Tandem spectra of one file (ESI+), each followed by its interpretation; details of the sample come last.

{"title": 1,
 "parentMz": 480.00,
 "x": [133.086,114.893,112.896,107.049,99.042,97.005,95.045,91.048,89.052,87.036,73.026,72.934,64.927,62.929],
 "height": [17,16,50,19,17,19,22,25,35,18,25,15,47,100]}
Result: Likely inorganic or metal-containing ion. A better scan would help confirm this. Eluted at 504 s.

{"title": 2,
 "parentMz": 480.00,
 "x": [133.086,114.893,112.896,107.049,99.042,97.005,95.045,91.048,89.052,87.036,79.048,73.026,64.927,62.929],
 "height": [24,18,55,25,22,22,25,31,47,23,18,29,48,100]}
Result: Likely inorganic or metal-containing ion. A better scan would help confirm this. Eluted at 502 s.

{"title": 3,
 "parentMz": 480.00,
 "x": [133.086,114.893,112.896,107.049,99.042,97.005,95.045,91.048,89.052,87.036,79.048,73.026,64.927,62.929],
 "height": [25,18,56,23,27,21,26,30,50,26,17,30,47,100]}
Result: Likely inorganic or metal-containing ion. A better scan would help confirm this. Eluted at 499 s.

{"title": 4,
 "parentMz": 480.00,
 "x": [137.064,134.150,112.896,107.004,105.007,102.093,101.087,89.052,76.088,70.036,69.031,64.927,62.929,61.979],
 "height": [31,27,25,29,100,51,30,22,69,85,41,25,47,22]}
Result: Likely inorganic or metal-containing ion. A better scan would help confirm this. Eluted at 492 s.

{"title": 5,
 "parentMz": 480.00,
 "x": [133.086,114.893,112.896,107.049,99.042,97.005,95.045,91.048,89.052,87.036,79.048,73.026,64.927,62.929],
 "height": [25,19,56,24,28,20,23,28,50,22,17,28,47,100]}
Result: Likely inorganic or metal-containing ion. A better scan would help confirm this. Eluted at 500 s.

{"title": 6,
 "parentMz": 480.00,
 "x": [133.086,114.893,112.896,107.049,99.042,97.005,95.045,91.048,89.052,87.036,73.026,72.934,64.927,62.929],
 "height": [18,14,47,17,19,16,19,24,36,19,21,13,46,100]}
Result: Likely inorganic or metal-containing ion. A better scan would help confirm this. Eluted at 506 s.

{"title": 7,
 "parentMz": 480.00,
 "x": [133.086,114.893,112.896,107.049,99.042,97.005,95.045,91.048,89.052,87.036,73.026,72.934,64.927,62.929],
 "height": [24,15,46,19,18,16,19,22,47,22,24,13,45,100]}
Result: Likely inorganic or metal-containing ion. A better scan would help confirm this. Eluted at 496 s.

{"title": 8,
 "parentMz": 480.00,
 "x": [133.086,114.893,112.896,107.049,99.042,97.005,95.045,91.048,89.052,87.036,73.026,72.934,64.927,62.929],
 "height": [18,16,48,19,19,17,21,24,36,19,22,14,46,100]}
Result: Likely inorganic or metal-containing ion. A better scan would help confirm this. Eluted at 505 s.

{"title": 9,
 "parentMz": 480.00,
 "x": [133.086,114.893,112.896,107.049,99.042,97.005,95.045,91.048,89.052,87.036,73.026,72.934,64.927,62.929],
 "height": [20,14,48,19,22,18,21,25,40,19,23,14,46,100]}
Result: Likely inorganic or metal-containing ion. A better scan would help confirm this. Eluted at 506 s.

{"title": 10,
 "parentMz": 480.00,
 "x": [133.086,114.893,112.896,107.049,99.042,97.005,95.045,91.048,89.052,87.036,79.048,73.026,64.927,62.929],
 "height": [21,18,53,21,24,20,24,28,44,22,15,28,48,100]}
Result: Likely inorganic or metal-containing ion. A better scan would help confirm this. Eluted at 499 s.

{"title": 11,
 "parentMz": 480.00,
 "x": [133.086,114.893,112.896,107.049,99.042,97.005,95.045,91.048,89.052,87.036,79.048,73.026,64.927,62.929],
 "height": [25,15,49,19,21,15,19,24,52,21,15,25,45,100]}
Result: Likely inorganic or metal-containing ion. A better scan would help confirm this. Eluted at 495 s.

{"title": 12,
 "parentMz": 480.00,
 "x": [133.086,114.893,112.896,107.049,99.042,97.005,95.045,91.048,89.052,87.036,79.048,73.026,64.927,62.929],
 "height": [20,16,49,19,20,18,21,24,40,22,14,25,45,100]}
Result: Likely inorganic or metal-containing ion. A better scan would help confirm this. Eluted at 497 s.

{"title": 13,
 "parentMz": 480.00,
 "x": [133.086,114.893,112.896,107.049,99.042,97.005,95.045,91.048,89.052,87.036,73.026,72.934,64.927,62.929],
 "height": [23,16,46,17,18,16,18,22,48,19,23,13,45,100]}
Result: Likely inorganic or metal-containing ion. A better scan would help confirm this. Eluted at 495 s.

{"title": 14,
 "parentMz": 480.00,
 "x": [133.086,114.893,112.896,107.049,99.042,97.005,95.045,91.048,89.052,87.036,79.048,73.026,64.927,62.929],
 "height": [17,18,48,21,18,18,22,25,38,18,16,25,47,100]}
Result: Likely inorganic or metal-containing ion. A better scan would help confirm this. Eluted at 503 s.

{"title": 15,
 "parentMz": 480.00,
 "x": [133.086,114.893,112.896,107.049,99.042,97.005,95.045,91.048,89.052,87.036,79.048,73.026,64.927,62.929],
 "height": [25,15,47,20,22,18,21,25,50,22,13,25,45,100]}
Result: Likely inorganic or metal-containing ion. A better scan would help confirm this. Eluted at 494 s.

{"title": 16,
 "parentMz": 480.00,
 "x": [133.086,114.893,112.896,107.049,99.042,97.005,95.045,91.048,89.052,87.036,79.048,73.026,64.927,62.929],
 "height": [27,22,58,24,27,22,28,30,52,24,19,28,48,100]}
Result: Likely inorganic or metal-containing ion. A better scan would help confirm this. Eluted at 501 s.

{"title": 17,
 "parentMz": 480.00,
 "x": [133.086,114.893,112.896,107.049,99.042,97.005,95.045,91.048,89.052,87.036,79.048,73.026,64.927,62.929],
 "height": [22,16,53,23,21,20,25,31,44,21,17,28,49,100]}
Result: Likely inorganic or metal-containing ion. A better scan would help confirm this. Eluted at 503 s.

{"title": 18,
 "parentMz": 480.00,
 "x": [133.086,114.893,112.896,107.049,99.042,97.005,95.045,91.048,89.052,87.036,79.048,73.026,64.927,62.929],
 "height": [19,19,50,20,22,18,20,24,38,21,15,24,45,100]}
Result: Likely inorganic or metal-containing ion. A better scan would help confirm this. Eluted at 498 s.

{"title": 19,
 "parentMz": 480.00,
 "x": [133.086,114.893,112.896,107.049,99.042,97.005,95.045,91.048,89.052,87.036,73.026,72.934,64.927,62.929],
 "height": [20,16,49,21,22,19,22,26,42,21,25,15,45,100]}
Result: Likely inorganic or metal-containing ion. A better scan would help confirm this. Eluted at 498 s.

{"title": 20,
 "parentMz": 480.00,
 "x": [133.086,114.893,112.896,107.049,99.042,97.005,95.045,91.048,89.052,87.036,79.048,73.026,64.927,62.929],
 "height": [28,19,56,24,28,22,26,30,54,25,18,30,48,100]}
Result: Likely inorganic or metal-containing ion. A better scan would help confirm this. Eluted at 501 s.

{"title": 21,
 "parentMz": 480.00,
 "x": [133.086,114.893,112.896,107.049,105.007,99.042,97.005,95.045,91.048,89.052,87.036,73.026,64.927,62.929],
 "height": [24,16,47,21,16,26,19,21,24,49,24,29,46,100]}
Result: Likely inorganic or metal-containing ion. A better scan would help confirm this. Eluted at 493 s.

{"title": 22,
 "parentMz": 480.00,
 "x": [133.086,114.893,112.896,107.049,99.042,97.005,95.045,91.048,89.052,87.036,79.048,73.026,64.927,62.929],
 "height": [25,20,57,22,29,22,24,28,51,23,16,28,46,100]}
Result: Likely inorganic or metal-containing ion. A better scan would help confirm this. Eluted at 500 s.

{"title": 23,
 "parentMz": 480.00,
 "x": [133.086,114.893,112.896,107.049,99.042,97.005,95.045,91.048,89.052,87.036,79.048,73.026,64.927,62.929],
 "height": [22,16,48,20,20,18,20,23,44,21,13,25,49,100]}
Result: Likely inorganic or metal-containing ion. A better scan would help confirm this. Eluted at 496 s.

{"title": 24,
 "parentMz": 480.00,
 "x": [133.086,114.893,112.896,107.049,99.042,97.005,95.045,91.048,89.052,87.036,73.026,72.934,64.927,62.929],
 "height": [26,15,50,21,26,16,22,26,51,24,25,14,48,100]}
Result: Likely inorganic or metal-containing ion. A better scan would help confirm this. Eluted at 494 s.

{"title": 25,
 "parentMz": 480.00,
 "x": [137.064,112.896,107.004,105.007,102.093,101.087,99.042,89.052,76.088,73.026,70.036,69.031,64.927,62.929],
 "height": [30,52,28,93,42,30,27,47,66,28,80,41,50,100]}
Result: Likely inorganic or metal-containing ion. A better scan would help confirm this. Eluted at 492 s.

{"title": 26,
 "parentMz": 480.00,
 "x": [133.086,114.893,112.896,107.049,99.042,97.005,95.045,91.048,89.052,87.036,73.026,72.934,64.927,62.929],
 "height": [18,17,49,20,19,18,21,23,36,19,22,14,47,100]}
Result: Likely inorganic or metal-containing ion. A better scan would help confirm this. Eluted at 505 s.

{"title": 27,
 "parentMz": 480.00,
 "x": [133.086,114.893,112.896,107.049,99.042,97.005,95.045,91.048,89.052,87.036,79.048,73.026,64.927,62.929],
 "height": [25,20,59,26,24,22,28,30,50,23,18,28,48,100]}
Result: Likely inorganic or metal-containing ion. A better scan would help confirm this. Eluted at 502 s.

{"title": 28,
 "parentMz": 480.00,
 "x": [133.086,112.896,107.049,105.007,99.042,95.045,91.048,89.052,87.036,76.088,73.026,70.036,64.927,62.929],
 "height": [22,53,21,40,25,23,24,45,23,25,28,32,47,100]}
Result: Likely inorganic or metal-containing ion. A better scan would help confirm this. Eluted at 493 s.

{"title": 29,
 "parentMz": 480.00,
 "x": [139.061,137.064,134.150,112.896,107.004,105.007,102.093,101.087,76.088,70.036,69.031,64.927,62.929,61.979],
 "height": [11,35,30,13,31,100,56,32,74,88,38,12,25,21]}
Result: Likely inorganic or metal-containing ion. A better scan would help confirm this. Eluted at 491 s.

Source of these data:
Run type: blank
Method: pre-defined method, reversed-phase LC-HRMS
